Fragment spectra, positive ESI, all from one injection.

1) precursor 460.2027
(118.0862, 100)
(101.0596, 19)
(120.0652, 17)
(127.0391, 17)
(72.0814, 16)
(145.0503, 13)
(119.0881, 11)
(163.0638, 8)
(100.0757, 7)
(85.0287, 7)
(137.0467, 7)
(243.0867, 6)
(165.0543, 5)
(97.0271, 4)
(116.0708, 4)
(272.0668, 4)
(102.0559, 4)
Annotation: By mass alone: 127.0391 C6H7O3+, 120.0652 C4H10NO3+, 118.0862 C5H12NO2+, 101.0596 C5H9O2+, 100.0757 C5H10NO+, 85.0287 C4H5O2+. RT 16 s.

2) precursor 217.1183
(116.0703, 100) = C5H10NO2+
(74.0609, 26) = C3H8NO+
(70.0654, 23) = C4H8N+
(72.0807, 13) = C4H10N+
(169.1334, 12)
(86.0963, 11) = C5H12N+
(84.0818, 10) = C5H10N+
(215.1414, 6)
(110.0716, 6)
(117.0721, 6)
(110.0247, 4)
Annotation: Likely H-thr-pro-oh, CC(O)C(N)C(=O)N1CCCC1C(=O)O or a close isomer (C9H16N2O4, [M+H]+). Class: Carboxylic acids and derivatives. Confidence 0.83. RT 21 s.
Possible structures for C9H16N2O4 [M+H]+ (probability): H-thr-pro-oh, CC(O)C(N)C(=O)N1CCCC1C(=O)O 0.83; something else 0.17

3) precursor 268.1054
(152.0566, 100) = C5H6N5O+
(135.0310, 16) = C5H3N4O+
(136.0744, 11) = C6H8N4+•
(121.0660, 8)
(137.0457, 7) = C5H5N4O+
(153.0563, 6)
(110.0350, 5) = C4H4N3O+
(110.0716, 4) = C5H8N3+
(147.0440, 4)
Annotation: Tentatively 2'-Deoxyguanosine, N=c1nc(O)c2ncn(C3CC(O)C(CO)O3)c2[nH]1 (C10H13N5O4, [M+H]+). Class: Purine nucleosides. Confidence 0.55. RT 29 s.
Possible structures for C10H13N5O4 [M+H]+ (probability): 2'-Deoxyguanosine, N=c1nc(O)c2ncn(C3CC(O)C(CO)O3)c2[nH]1 0.55; something else 0.45

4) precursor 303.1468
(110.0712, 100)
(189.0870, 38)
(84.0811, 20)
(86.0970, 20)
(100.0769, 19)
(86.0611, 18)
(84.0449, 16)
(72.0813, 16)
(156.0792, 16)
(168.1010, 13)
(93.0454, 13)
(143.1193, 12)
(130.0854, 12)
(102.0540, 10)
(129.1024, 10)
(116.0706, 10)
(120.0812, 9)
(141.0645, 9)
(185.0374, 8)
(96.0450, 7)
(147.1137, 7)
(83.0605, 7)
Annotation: By mass alone: 129.1024 C6H13N2O+, 120.0812 C8H10N+, 116.0706 C5H10NO2+, 110.0712 C5H8N3+, 84.0811 C5H10N+, 83.0605 C4H7N2+. Commonly read as 110.0712 (histidine immonium), 84.0811 (lysine or pipecolate immonium), though other structures fit. RT 31 s.

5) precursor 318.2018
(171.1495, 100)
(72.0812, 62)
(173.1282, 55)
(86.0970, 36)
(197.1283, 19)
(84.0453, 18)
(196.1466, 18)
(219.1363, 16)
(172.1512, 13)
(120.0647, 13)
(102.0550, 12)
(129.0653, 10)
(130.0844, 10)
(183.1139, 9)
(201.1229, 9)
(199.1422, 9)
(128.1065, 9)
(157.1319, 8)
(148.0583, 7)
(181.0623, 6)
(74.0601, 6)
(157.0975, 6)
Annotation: By mass alone: 173.1282 C8H17N2O2+, 171.1495 C9H19N2O+, 157.0975 C7H13N2O2+, 129.0653 C5H9N2O2+, 128.1065 C7H14NO+, 102.0550 C4H8NO2+, 74.0601 C3H8NO+, 72.0812 C4H10N+. RT 36 s.

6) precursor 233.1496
(86.0966, 100) = C5H12N+
(74.0605, 94) = C3H8NO+
(132.1026, 36) = C6H14NO2+
(187.1452, 19)
(169.1336, 12) = C9H17N2O+
(84.0444, 12) = C4H6NO+
(110.0719, 9)
(142.1224, 8) = C8H16NO+
(70.0653, 7) = C4H8N+
(87.0983, 7)
(86.0634, 7)
(84.9603, 6)
(84.0798, 5)
Annotation: Tentatively Threonylleucine, CC(C)CC(NC(=O)C(N)C(C)O)C(=O)O or a related isomer (C10H20N2O4, [M+H]+). Class: Carboxylic acids and derivatives. Confidence 0.63. RT 43 s.
Possible structures for C10H20N2O4 [M+H]+ (probability): Threonylleucine, CC(C)CC(NC(=O)C(N)C(C)O)C(=O)O 0.50; Thr-Ile, CCC(C)C(NC(=O)C(N)C(C)O)C(=O)O 0.07; something else 0.43

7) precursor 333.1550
(159.0912, 100) = C10H11N2+
(170.0601, 68) = C11H8NO+
(132.0802, 36) = C9H10N+
(130.0654, 24) = C9H8N+
(149.0615, 23)
(130.0505, 18) = C5H8NO3+
(142.0651, 12) = C10H8N+
(84.0452, 11) = C4H6NO+
(160.0955, 9)
(115.0513, 8)
(299.1035, 6)
(144.0787, 6)
(201.1242, 6) = C9H17N2O3+
(171.0605, 6)
(86.0955, 5) = C5H12N+
(199.0840, 4)
(185.0541, 4)
(98.9739, 4)
Annotation: Tentatively tryptophylglutamine, NC(=O)CCC(NC(=O)C(N)Cc1c[nH]c2ccccc12)C(=O)O or a related isomer (C16H20N4O4, [M+H]+). Class: Carboxylic acids and derivatives. Confidence 0.51. RT 58 s.
Possible structures for C16H20N4O4 [M+H]+ (probability): tryptophylglutamine, NC(=O)CCC(NC(=O)C(N)Cc1c[nH]c2ccccc12)C(=O)O 0.51; Tryptophyl-Gamma-glutamate, NC(CCC(=O)NC(=O)C(N)Cc1c[nH]c2ccccc12)C(=O)O 0.03; something else 0.46

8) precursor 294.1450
(120.0799, 100) = C8H10N+
(166.0853, 32) = C9H12NO2+
(84.0440, 24) = C4H6NO+
(276.1348, 17) = C14H18N3O3+
(83.0584, 14)
(230.1282, 9) = C13H16N3O+
(186.0933, 9)
(121.0865, 6) = C5H13O3+
(231.1127, 6) = C13H15N2O2+
(191.1167, 5)
Annotation: Tentatively Ser-phe, NC(CO)C(=O)NC(Cc1ccccc1)C(=O)O or a related isomer (C12H16N2O4, [M+CH3CN+H]+). Another ion of the same compound would help confirm this. Confidence 0.52. RT 75 s.

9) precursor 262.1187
(159.0920, 100) = C10H11N2+
(144.0806, 74) = C10H10N+
(132.0808, 49) = C9H10N+
(170.0604, 43) = C11H8NO+
(130.0657, 24) = C9H8N+
(142.0645, 18) = C10H8N+
(118.0663, 12)
(203.0818, 10) = C11H11N2O2+
(157.0765, 9) = C10H9N2+
(160.0942, 8)
(245.0927, 8) = C13H13N2O3+
(131.0687, 6)
(160.0773, 6)
(133.0855, 6)
(143.0724, 5)
(115.0559, 5)
(145.0833, 5)
(86.0947, 5)
(117.0614, 4)
Annotation: Likely Trp-gly, NC(Cc1c[nH]c2ccccc12)C(=O)NCC(=O)O or a close isomer (C13H15N3O3, [M+H]+). Confidence 0.87. RT 97 s.
Possible structures for C13H15N3O3 [M+H]+ (probability): Trp-gly, NC(Cc1c[nH]c2ccccc12)C(=O)NCC(=O)O 0.87; something else 0.13

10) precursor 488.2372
(318.1300, 100) = C12H20N3O7+
(171.0773, 43) = C7H11N2O3+
(143.0809, 26) = C6H11N2O2+
(319.1354, 21)
(143.1208, 16)
(205.0831, 13)
(86.0599, 9) = C4H8NO+
(86.0959, 7) = C5H12N+
(172.0846, 6)
(206.0839, 5)
(147.0757, 5) = C5H11N2O3+
(129.1016, 5) = C6H13N2O+
(218.1143, 4) = C8H16N3O4+
Annotation: Tentatively CC(C)CC(NC(=O)CN)C(=O)N1CC(O)CC1C(=O)NCC(=O)NC(CCC(=O)O)C(=O)O or a related isomer (C20H33N5O9, [M+H]+). Confidence 0.51. RT 133 s.
Possible structures for C20H33N5O9 [M+H]+ (probability): CC(C)CC(NC(=O)CN)C(=O)N1CC(O)CC1C(=O)NCC(=O)NC(CCC(=O)O)C(=O)O 0.23; CCC(C)C(NC(=O)CN)C(=O)N1CC(O)CC1C(=O)NCC(=O)NC(CCC(=O)O)C(=O)O (in silico) 0.04; something else 0.73

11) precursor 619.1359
(159.0278, 100)
(540.0070, 95)
(321.0628, 45)
(558.0154, 31)
(477.9882, 31)
(393.9711, 21)
(475.9922, 20) = C13H9N8NaO7S2+•
(455.9856, 12)
(331.9538, 11)
(415.9734, 10) = C13H7N5NaO6S2+
(413.9777, 9) = C10H9N5NaO8S2+
(351.9607, 8)
(541.0076, 8)
(160.0296, 8)
(322.0641, 7)
(289.9399, 6)
(457.9802, 5)
(329.0400, 5)
(353.9579, 4) = C8H5N5NaO6S2+
(333.9512, 4)
Annotation: Best ion formula, uncertain: C22H28N8NaO8S2+. Confidence 0.80. RT 137 s.
Possible structures for C11H14N4O4S [2M+Na]+ (probability): 5'-Methylthioinosine, CSCC1OC(n2cnc3c(=O)[nH]cnc32)C(O)C1O 0.30; CC1(n2cnc3c(=O)[nH]cnc32)OC(CO)C(O)C1S 0.11; CSC1C(O)C(CO)OC1n1cnc2c(=O)[nH]cnc21 0.08; CC(O)C1OC(n2cnc3c(=O)[nH]cnc32)C(S)C1O 0.04; something else 0.47

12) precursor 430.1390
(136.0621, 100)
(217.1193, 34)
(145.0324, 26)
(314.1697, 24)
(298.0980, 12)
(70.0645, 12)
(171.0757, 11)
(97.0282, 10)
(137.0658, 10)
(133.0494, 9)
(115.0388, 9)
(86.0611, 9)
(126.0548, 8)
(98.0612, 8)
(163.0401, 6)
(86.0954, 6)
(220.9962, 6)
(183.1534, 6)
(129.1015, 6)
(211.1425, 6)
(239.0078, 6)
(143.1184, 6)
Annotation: By mass alone: 136.0621 C5H6N5+, 133.0494 C5H9O4+, 126.0548 C6H8NO2+, 115.0388 C5H7O3+, 97.0282 C5H5O2+. Commonly read as 136.0621 (protonated adenine), though other structures fit. RT 139 s.

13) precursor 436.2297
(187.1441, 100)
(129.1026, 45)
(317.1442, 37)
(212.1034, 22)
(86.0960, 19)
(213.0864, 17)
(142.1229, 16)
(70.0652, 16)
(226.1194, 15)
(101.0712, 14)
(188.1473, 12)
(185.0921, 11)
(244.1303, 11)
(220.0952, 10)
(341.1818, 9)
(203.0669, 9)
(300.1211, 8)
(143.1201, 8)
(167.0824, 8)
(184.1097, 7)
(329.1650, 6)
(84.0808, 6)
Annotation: By mass alone: 142.1229 C8H16NO+, 129.1026 C6H13N2O+, 101.0712 C4H9N2O+, 86.0960 C5H12N+, 84.0808 C5H10N+, 70.0652 C4H8N+. Commonly read as 86.0960 (leucine or isoleucine immonium), 70.0652 (proline immonium), though other structures fit. RT 144 s.

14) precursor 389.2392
(187.1441, 100) = C9H19N2O2+
(129.1021, 37) = C6H13N2O+
(215.1395, 25) = C10H19N2O3+
(143.1167, 19)
(70.0648, 16) = C4H8N+
(157.0976, 15) = C7H13N2O2+
(110.0694, 14)
(86.0964, 14) = C5H12N+
(173.1323, 13) = C13H17+
(72.0822, 13)
(188.1504, 13)
(274.1378, 12)
(142.1225, 11) = C8H16NO+
(217.1174, 11) = C9H17N2O4+
(185.1655, 11) = C10H21N2O+
(84.0803, 10) = C5H10N+
(167.0803, 10)
(169.1294, 9)
(116.0700, 9) = C5H10NO2+
(183.1477, 8)
(177.0775, 8) = C8H9N4O+
(171.1092, 8)
Annotation: Ion C17H33N4O6+, likely [M+H]+ of C17H32N4O6; structure open. Class: Polypeptides. This scan alone may not settle the call. Confidence 0.88. RT 153 s.

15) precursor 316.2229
(171.1487, 100) = C9H19N2O+
(173.1288, 55) = C8H17N2O2+
(72.0806, 43) = C4H10N+
(86.0963, 33) = C5H12N+
(217.1538, 25) = C10H21N2O3+
(116.0709, 18) = C5H10NO2+
(149.0602, 15) = C9H9O2+
(199.1443, 12) = C10H19N2O2+
(172.1530, 11)
(110.0727, 8)
(120.0833, 7)
(129.1024, 6) = C6H13N2O+
(73.0864, 5)
(98.0597, 5) = C5H8NO+
(158.0966, 5) = C11H12N+
(118.0869, 5) = C5H12NO2+
(126.0886, 5)
(128.1075, 5) = C7H14NO+
(277.1283, 5)
(105.0376, 4)
(218.1580, 4)
Annotation: Tentatively CC(C)C(N)C(=O)NC(C(=O)NC(C(=O)O)C(C)C)C(C)C or a related isomer (C15H29N3O4, [M+H]+). Confidence 0.68. RT 155 s.
Possible structures for C15H29N3O4 [M+H]+ (probability): CC(C)C(N)C(=O)NC(C(=O)NC(C(=O)O)C(C)C)C(C)C 0.68; something else 0.32

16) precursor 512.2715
(300.1546, 100) = C13H22N3O5+
(203.1017, 69)
(441.2329, 48)
(141.1021, 36) = C7H13N2O+
(169.0962, 33)
(183.1492, 30) = C10H19N2O+
(344.1816, 26) = C15H26N3O6+
(169.1346, 19)
(70.0667, 16)
(301.1572, 15)
(211.1436, 15) = C11H19N2O2+
(442.2339, 13)
(213.1613, 11)
(197.1281, 11) = C10H17N2O2+
(126.0528, 11) = C4H6N4O+•
(195.1116, 11) = C8H13N5O+•
(266.1512, 10)
(110.0700, 9)
(199.1051, 8)
(127.0870, 8) = C6H11N2O+
(345.1838, 7)
(120.0808, 7) = C8H10N+
Annotation: Best ion formula, uncertain: C23H38N5O8+. Another ion of the same compound would help confirm this. Confidence 0.53. RT 158 s.

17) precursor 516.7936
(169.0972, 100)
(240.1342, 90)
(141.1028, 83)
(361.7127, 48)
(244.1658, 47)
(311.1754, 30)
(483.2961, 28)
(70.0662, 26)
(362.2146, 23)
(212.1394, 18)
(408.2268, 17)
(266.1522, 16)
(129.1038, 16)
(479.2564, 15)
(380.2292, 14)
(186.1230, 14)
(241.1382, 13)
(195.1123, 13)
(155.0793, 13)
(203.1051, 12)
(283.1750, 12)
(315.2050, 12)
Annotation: By mass alone: 169.0972 C8H13N2O2+. RT 161 s.

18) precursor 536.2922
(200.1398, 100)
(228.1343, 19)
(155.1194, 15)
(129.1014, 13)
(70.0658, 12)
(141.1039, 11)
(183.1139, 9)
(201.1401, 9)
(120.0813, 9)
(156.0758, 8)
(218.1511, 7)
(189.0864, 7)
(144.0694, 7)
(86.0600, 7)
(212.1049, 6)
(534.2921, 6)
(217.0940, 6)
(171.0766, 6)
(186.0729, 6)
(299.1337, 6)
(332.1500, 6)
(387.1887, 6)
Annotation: By mass alone: 171.0766 C7H11N2O3+, 86.0600 C4H8NO+. RT 163 s.

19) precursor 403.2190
(159.1127, 100) = C7H15N2O2+
(187.1070, 32) = C8H15N2O3+
(116.0707, 22) = C5H10NO2+
(72.0819, 19)
(86.0969, 13) = C5H12N+
(110.0724, 12)
(185.1633, 10)
(215.1383, 9) = C10H19N2O3+
(160.1151, 8)
(127.0536, 7) = C10H7+
(156.0781, 6)
(70.0662, 6)
(114.0912, 5) = C6H12NO+
(145.0573, 5)
(146.0630, 5)
(234.1459, 5)
(126.0874, 5)
(188.1123, 5)
(386.1851, 4)
(173.0558, 4) = C6H9N2O4+
(136.0718, 4) = C3H10N3O3+
(304.0995, 4)
Annotation: Ion C17H31N4O7+, likely [M+H]+ of C17H30N4O7; structure open. Class: Polypeptides. This scan alone may not settle the call. Confidence 0.92. RT 169 s.
Possible structures for C17H30N4O7 [M+H]+ (probability): CC(C)CC(NC(=O)C(N)CC(=O)O)C(=O)NCC(=O)NC(C(=O)O)C(C)C (in silico) 0.05; CCC(C)C(NC(=O)C(N)CC(=O)O)C(=O)NCC(=O)NC(C(=O)O)C(C)C (in silico) 0.05; something else 0.90

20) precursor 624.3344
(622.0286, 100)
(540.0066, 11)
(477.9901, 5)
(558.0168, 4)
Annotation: Best ion formula, uncertain: C28H46N7O9+. Another ion of the same compound would help confirm this. Some main peaks are unassigned, so the spectrum may be mixed. RT 172 s.

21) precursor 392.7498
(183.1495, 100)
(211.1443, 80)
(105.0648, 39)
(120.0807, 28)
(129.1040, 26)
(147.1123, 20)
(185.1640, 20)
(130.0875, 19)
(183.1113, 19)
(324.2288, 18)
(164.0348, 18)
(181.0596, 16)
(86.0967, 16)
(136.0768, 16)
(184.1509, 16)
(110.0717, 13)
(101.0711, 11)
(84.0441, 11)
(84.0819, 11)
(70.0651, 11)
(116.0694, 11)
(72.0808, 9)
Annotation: By mass alone: 120.0807 C8H10N+, 110.0717 C5H8N3+, 101.0711 C4H9N2O+, 86.0967 C5H12N+, 84.0441 C4H6NO+, 72.0808 C4H10N+, 70.0651 C4H8N+. Commonly read as 120.0807 (phenylalanine immonium), 86.0967 (leucine or isoleucine immonium), though other structures fit. RT 174 s.

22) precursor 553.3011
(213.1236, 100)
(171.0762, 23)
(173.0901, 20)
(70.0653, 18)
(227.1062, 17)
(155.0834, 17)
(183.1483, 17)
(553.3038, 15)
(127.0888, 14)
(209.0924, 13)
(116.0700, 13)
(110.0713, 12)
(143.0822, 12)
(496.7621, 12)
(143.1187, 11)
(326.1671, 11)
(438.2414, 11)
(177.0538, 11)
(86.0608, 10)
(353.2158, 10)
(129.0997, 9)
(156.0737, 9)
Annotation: By mass alone: 171.0762 C7H11N2O3+, 110.0713 C5H8N3+, 70.0653 C4H8N+. Commonly read as 70.0653 (proline immonium), though other structures fit. RT 174 s.

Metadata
Sample origin: Acinonyx jubatus
Acquired on: maXis
Extract: 50% methanol
Treatment: beef-only diet
Method: C18 UHPLC, maXis Q-TOF, positive mode
Material: feces
Dataset: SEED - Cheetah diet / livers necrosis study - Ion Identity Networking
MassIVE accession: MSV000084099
